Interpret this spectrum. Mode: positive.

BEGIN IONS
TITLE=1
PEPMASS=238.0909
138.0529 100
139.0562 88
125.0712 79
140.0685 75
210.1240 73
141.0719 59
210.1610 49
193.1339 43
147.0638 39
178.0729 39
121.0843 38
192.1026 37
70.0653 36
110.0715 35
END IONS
Best ion formula, uncertain: C11H13N2O4+. The selected precursor is its M+1 isotope peak. Collision energy 30.

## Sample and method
Organism or sample type: Bacteroides uniformis
Acquired on: Thermo Orbitrap Exploris 480
Sample metadata: strain: strain E4; medium: tryptic soy broth; material: culture supernatant; chromatography: Reversed phase; CORTECS UPLC T3 (50 x 2.1mm, 1.6um); condition: Control; sample source: Human gut bacteria
Project: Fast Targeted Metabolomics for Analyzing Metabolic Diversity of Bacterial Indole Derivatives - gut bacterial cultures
